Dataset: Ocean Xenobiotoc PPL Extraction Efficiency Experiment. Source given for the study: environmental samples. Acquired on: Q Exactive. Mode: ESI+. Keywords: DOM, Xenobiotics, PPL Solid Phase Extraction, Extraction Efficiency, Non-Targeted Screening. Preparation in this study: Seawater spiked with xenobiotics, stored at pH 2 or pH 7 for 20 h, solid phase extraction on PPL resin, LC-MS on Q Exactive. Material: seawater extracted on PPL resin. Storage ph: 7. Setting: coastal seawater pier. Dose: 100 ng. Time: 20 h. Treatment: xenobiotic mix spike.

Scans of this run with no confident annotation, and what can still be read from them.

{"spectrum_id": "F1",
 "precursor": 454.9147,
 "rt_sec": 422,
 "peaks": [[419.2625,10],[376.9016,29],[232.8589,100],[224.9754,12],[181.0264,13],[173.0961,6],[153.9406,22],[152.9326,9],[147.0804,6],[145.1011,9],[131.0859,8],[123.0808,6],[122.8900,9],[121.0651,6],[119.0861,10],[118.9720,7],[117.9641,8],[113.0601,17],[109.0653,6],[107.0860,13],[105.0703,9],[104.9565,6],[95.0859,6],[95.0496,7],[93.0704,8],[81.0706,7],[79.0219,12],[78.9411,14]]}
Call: Small ions: 173.0961 C12H13O+, 147.0804 C10H11O+, 145.1011 C11H13+, 131.0859 C10H11+, 123.0808 C8H11O+, 121.0651 C8H9O+, 119.0861 C9H11+, 113.0601 C6H9O2+, 109.0653 C7H9O+, 107.0860 C8H11+, 105.0703 C8H9+, 95.0859 C7H11+, 95.0496 C6H7O+, 93.0704 C7H9+, 81.0706 C6H9+.

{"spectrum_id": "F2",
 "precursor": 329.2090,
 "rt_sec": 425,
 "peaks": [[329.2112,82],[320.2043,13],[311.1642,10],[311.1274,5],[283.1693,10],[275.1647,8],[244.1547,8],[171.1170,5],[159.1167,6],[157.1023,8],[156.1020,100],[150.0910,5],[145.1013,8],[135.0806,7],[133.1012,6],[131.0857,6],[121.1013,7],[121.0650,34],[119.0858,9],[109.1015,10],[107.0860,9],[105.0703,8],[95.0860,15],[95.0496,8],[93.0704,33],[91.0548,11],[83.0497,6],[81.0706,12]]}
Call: Small ions: 156.1020 C8H14NO2+, 145.1013 C11H13+, 135.0806 C9H11O+, 131.0857 C10H11+, 121.0650 C8H9O+, 119.0858 C9H11+, 109.1015 C8H13+, 107.0860 C8H11+, 105.0703 C8H9+, 95.0860 C7H11+, 95.0496 C6H7O+, 93.0704 C7H9+, 91.0548 C7H7+, 83.0497 C5H7O+, 81.0706 C6H9+.

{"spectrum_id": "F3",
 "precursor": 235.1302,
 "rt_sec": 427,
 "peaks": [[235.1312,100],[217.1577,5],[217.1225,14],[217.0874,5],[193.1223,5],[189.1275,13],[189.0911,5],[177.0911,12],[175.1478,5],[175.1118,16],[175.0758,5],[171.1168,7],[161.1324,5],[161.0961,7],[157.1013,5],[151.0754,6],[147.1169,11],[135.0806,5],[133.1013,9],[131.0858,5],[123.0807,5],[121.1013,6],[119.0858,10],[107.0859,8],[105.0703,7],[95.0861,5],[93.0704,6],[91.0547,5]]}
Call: C12H20NaO3+; most likely C12H20O3 as [M+Na]+. No structure assigned. This ion alone may not settle the call. Estimated probability 0.82.
Peak assignments: 91.0547 C7H7+ | 93.0704 C7H9+ | 95.0861 C7H11+ | 105.0703 C8H9+ | 107.0859 C8H11+ | 119.0858 C9H11+ | 123.0807 C8H11O+ | 131.0858 C10H11+ | 135.0806 C9H11O+ | 147.1169 C11H15+ (loss of CH5NaO3) | 151.0754 C9H11O2+ (loss of C3H9NaO) | 157.1013 C12H13+ (loss of H7NaO3) | 161.0961 C11H13O+ (loss of CH7NaO2) | 161.1324 C12H17+ (loss of H3NaO3) | 175.1118 C12H15O+ (loss of H5NaO2) | 193.1223 C12H17O2+ (loss of H3NaO) | 235.1312 C12H20NaO3+ (precursor)

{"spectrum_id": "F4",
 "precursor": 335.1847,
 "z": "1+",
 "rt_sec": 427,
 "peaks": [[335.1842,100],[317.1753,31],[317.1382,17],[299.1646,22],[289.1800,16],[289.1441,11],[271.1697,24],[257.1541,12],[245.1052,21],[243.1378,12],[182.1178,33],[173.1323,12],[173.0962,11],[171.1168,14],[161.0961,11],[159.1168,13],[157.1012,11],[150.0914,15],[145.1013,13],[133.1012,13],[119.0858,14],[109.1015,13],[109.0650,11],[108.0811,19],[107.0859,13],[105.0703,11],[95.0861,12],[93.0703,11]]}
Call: Best ion formula, uncertain: C19H27O5+. Estimated probability 0.82.
Peak assignments: 93.0703 C7H9+ | 95.0861 C7H11+ | 105.0703 C8H9+ | 107.0859 C8H11+ | 109.0650 C7H9O+ | 109.1015 C8H13+ | 119.0858 C9H11+ | 145.1013 C11H13+ | 157.1012 C12H13+ | 159.1168 C12H15+ | 161.0961 C11H13O+ | 171.1168 C13H15+ | 173.0962 C12H13O+ | 173.1323 C13H17+ | 243.1378 C16H19O2+ (loss of C3H8O3) | 257.1541 C17H21O2+ (loss of C2H6O3) | 271.1697 C18H23O2+ (loss of CH2O2 + H2O) | 289.1441 C17H21O4+ (loss of C2H6O) | 289.1800 C18H25O3+ (loss of CH2O2) | 299.1646 C19H23O3+ (loss of 2 H2O) | 317.1753 C19H25O4+ (loss of H2O) | 335.1842 C19H27O5+ (precursor)

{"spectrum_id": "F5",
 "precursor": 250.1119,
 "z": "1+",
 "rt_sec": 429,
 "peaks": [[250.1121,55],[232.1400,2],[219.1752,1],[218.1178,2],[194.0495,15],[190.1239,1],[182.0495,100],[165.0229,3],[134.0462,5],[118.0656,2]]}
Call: [M+H]+ of C11H15N5S; best candidate, uncertain: N-(3-methylbut-2-enyl)-2-methylsulfanyl-7H-purin-6-amine, CSc1nc(NCC=C(C)C)c2[nH]cnc2n1. Estimated probability 0.61.
Peak assignments: 134.0462 C5H4N5+ | 182.0495 C6H8N5S+ (loss of C5H8) | 194.0495 C7H8N5S+ (loss of C4H8) | 250.1121 C11H16N5S+ (precursor)
Structure candidates for C11H15N5S [M+H]+, most likely first: 0.61 N-(3-methylbut-2-enyl)-2-methylsulfanyl-7H-purin-6-amine, CSc1nc(NCC=C(C)C)c2[nH]cnc2n1 | 0.39 other

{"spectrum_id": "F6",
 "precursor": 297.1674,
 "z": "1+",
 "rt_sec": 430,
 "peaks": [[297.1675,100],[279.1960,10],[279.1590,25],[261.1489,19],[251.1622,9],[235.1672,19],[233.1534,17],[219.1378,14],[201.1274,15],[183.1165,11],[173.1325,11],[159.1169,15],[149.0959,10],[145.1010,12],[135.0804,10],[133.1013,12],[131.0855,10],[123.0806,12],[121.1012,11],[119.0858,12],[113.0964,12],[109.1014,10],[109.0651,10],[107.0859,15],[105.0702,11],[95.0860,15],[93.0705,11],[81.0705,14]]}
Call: Best ion formula, uncertain: C14H26NaO5+. This ion alone may not settle the call. Estimated probability 0.64.
Peak assignments: 81.0705 C6H9+ | 93.0705 C7H9+ | 95.0860 C7H11+ | 105.0702 C8H9+ | 107.0859 C8H11+ | 109.0651 C7H9O+ | 109.1014 C8H13+ | 113.0964 C7H13O+ | 119.0858 C9H11+ | 123.0806 C8H11O+ | 131.0855 C10H11+ | 135.0804 C9H11O+ | 145.1010 C11H13+ | 149.0959 C10H13O+ | 159.1169 C12H15+ | 173.1325 C13H17+ | 201.1274 C14H17O+ (loss of H9NaO4) | 219.1378 C14H19O2+ (loss of H7NaO3) | 235.1672 C13H24NaO2+ (loss of CH2O3) | 251.1622 C13H24NaO3+ (loss of CH2O2) | 297.1675 C14H26NaO5+ (precursor)

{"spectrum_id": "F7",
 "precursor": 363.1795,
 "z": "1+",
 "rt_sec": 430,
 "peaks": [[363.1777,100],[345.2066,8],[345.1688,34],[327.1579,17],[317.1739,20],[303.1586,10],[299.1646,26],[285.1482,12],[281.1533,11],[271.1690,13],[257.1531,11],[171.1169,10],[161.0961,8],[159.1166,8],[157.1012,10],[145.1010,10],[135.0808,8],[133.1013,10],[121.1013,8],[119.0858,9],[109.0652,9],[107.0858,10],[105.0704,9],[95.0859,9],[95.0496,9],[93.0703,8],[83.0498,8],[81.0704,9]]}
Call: Neutral losses: C2H4O2 to 303.1586, CH2O2 + H2O to 299.1646. Small ions: 171.1169 C13H15+, 161.0961 C11H13O+, 157.1012 C12H13+, 135.0808 C9H11O+, 119.0858 C9H11+, 109.0652 C7H9O+, 107.0858 C8H11+, 105.0704 C8H9+, 95.0859 C7H11+, 95.0496 C6H7O+, 93.0703 C7H9+, 83.0498 C5H7O+, 81.0704 C6H9+.

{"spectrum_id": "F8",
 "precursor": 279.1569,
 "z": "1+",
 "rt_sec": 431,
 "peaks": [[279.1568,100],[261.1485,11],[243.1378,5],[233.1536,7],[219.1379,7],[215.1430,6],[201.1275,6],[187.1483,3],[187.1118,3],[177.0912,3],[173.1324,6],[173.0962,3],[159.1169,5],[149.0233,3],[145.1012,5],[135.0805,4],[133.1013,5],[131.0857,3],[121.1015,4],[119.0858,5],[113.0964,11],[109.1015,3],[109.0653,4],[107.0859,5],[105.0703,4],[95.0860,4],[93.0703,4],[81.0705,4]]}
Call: Best ion formula, uncertain: C14H24NaO4+. This scan alone may not settle the call. Estimated probability 0.72.
Peak assignments: 81.0705 C6H9+ | 93.0703 C7H9+ | 95.0860 C7H11+ | 105.0703 C8H9+ | 107.0859 C8H11+ | 109.0653 C7H9O+ | 109.1015 C8H13+ | 113.0964 C7H13O+ | 119.0858 C9H11+ | 131.0857 C10H11+ | 135.0805 C9H11O+ | 145.1012 C11H13+ | 159.1169 C12H15+ | 173.0962 C12H13O+ | 173.1324 C13H17+ | 177.0912 C11H13O2+ | 187.1118 C13H15O+ (loss of CH9NaO3) | 187.1483 C14H19+ (loss of H5NaO4) | 201.1275 C14H17O+ (loss of H7NaO3) | 219.1379 C14H19O2+ (loss of H5NaO2) | 279.1568 C14H24NaO4+ (precursor)

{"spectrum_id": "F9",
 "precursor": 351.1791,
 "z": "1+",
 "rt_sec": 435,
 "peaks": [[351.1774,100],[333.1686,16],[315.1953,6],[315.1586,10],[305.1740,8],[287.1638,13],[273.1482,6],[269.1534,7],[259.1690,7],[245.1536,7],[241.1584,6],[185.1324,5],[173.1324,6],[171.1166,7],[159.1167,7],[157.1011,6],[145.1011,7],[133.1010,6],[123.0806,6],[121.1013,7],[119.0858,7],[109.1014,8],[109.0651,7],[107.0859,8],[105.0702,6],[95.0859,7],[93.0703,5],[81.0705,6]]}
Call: Tentative formulas, best first: C18H24N4NaO2+, score 0.09. Neutral losses: H2O to 333.1686, 2 H2O to 315.1586, CH2O2 to 305.1740, CH2O2 + H2O to 287.1638. Small ions: 173.1324 C13H17+, 157.1011 C12H13+, 123.0806 C8H11O+, 119.0858 C9H11+, 109.1014 C8H13+, 109.0651 C7H9O+, 107.0859 C8H11+, 105.0702 C8H9+, 95.0859 C7H11+, 93.0703 C7H9+, 81.0705 C6H9+.

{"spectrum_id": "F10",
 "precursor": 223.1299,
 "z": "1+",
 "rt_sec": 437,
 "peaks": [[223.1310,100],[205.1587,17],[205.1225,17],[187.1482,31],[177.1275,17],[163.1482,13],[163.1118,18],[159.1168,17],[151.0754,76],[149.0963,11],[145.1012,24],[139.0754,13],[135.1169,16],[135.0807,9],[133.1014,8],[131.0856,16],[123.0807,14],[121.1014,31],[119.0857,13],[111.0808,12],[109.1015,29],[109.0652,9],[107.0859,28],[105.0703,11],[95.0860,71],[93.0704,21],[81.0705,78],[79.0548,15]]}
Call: Best ion formula, uncertain: C11H20NaO3+. Estimated probability 0.65.
Peak assignments: 79.0548 C6H7+ | 81.0705 C6H9+ | 93.0704 C7H9+ | 95.0860 C7H11+ | 105.0703 C8H9+ | 107.0859 C8H11+ | 109.0652 C7H9O+ | 109.1015 C8H13+ | 111.0808 C7H11O+ | 119.0857 C9H11+ | 123.0807 C8H11O+ | 131.0856 C10H11+ (loss of CH9NaO3) | 135.0807 C9H11O+ (loss of C2H9NaO2) | 135.1169 C10H15+ (loss of CH5NaO3) | 139.0754 C8H11O2+ (loss of C3H9NaO) | 145.1012 C11H13+ (loss of H7NaO3) | 149.0963 C10H13O+ (loss of CH7NaO2) | 163.1118 C11H15O+ (loss of H5NaO2) | 223.1310 C11H20NaO3+ (precursor)

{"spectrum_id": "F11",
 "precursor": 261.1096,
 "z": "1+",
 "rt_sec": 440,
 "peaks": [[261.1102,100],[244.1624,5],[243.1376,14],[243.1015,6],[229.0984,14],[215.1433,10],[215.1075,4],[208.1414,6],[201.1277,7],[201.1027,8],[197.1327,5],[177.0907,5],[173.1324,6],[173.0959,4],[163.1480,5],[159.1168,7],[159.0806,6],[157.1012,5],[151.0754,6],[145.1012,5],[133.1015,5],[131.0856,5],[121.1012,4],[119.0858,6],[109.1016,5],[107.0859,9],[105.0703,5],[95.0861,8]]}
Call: C13H18NaO4+; most likely C13H18O4 as [M+Na]+. No structure assigned. This ion alone may not settle the call. Estimated probability 0.85.
Peak assignments: 95.0861 C7H11+ | 105.0703 C8H9+ | 107.0859 C8H11+ | 109.1016 C8H13+ | 119.0858 C9H11+ | 131.0856 C10H11+ | 145.1012 C11H13+ | 151.0754 C9H11O2+ | 157.1012 C12H13+ | 159.0806 C11H11O+ | 159.1168 C12H15+ | 173.0959 C12H13O+ (loss of CH5NaO3) | 177.0907 C11H13O2+ (loss of C2H5NaO2) | 261.1102 C13H18NaO4+ (precursor)

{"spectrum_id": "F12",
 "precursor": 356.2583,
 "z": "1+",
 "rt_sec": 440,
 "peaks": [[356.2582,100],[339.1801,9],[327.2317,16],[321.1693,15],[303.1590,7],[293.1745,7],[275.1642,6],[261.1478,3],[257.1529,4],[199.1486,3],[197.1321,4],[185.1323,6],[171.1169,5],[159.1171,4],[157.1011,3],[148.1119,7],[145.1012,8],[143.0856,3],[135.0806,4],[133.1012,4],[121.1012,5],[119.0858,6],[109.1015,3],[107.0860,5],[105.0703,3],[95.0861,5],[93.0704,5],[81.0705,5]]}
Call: C23H34NO2+; most likely C23H33NO2 as [M+H]+. No structure assigned. Estimated probability 0.78.
Peak assignments: 81.0705 C6H9+ | 93.0704 C7H9+ | 95.0861 C7H11+ | 105.0703 C8H9+ | 107.0860 C8H11+ | 109.1015 C8H13+ | 119.0858 C9H11+ | 135.0806 C9H11O+ | 143.0856 C11H11+ | 145.1012 C11H13+ | 148.1119 C10H14N+ | 157.1011 C12H13+ | 159.1171 C12H15+ | 171.1169 C13H15+ | 185.1323 C14H17+ | 197.1321 C15H17+ | 199.1486 C15H19+ | 356.2582 C23H34NO2+ (precursor)

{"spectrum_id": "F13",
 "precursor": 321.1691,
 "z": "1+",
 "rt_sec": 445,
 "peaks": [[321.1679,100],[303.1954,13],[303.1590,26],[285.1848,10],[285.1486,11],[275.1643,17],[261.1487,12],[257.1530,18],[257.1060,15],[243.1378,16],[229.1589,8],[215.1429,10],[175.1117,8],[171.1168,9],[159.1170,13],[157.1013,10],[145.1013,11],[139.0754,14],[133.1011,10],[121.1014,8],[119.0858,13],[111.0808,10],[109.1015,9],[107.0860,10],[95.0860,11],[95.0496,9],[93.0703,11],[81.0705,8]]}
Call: Neutral losses: H2O to 303.1590, CH2O2 to 275.1643, CH2O2 + H2O to 257.1530, C6H10O5 to 159.1170. Small ions: 171.1168 C13H15+, 159.1170 C12H15+, 157.1013 C12H13+, 145.1013 C11H13+, 119.0858 C9H11+, 111.0808 C7H11O+, 109.1015 C8H13+, 107.0860 C8H11+, 95.0860 C7H11+, 95.0496 C6H7O+, 93.0703 C7H9+, 81.0705 C6H9+.

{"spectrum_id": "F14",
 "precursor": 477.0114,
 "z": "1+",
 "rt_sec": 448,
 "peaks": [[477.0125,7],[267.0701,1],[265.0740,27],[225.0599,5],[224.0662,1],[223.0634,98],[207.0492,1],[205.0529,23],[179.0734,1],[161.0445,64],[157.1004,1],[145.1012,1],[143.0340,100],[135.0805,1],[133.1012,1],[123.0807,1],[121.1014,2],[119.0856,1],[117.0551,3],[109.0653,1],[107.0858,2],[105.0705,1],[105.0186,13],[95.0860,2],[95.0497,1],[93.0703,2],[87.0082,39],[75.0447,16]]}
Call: Small ions: 143.0340 C6H7O4+, 105.0186 C3H5O4+, 87.0082 C3H3O3+.

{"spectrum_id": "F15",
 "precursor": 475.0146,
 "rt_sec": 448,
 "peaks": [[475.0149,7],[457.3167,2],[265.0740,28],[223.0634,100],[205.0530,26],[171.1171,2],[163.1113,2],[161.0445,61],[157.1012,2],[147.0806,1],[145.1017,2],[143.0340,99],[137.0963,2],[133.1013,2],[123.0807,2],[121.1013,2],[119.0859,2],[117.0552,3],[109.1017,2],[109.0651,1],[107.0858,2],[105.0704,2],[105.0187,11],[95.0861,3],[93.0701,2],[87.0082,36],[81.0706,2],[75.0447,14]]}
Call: Reads as metal adduct ion. Estimated probability 0.73.

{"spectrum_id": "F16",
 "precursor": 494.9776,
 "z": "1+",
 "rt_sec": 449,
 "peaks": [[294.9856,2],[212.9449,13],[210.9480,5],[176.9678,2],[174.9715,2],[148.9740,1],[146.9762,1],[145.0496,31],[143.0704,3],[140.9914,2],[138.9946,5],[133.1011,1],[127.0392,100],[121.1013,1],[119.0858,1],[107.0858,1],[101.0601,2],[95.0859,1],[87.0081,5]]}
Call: Small ions: 145.0496 C6H9O4+, 127.0392 C6H7O3+.

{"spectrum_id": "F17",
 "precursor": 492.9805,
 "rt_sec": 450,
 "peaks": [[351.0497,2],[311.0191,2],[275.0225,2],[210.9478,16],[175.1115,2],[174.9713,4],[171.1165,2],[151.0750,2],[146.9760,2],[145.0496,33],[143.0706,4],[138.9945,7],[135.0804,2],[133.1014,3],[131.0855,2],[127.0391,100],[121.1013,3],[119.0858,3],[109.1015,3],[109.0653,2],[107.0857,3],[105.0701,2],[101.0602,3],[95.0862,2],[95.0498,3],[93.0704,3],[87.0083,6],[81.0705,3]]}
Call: Small ions: 127.0391 C6H7O3+, 87.0083 C3H3O3+.

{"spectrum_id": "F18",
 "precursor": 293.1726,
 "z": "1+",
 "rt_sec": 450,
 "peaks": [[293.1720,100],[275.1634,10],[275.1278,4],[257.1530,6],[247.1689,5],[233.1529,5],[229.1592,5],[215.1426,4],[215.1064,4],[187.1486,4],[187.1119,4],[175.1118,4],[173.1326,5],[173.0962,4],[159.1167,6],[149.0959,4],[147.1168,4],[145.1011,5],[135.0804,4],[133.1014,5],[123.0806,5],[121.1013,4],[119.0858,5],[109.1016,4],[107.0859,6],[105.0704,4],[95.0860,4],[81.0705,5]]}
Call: Best ion formula, uncertain: C15H26NaO4+. This scan alone may not settle the call. Estimated probability 0.60.
Peak assignments: 81.0705 C6H9+ | 95.0860 C7H11+ | 105.0704 C8H9+ | 107.0859 C8H11+ | 109.1016 C8H13+ | 119.0858 C9H11+ | 123.0806 C8H11O+ | 135.0804 C9H11O+ | 145.1011 C11H13+ | 147.1168 C11H15+ | 149.0959 C10H13O+ | 159.1167 C12H15+ | 173.0962 C12H13O+ | 173.1326 C13H17+ | 175.1118 C12H15O+ | 187.1119 C13H15O+ | 187.1486 C14H19+ | 275.1634 C15H24NaO3+ (loss of H2O) | 293.1720 C15H26NaO4+ (precursor)

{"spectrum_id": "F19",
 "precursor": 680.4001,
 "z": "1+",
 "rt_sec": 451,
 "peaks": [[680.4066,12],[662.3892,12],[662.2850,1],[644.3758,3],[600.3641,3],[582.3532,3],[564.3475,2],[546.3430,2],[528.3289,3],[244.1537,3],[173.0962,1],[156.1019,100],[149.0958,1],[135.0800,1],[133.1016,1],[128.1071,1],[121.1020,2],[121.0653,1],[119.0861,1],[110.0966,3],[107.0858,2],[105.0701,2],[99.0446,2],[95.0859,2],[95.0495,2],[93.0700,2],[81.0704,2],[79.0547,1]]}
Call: Best ion formula, uncertain: C36H58NO11+. Estimated probability 0.61.
Peak assignments: 156.1019 C8H14NO2+ | 680.4066 C36H58NO11+ (precursor)
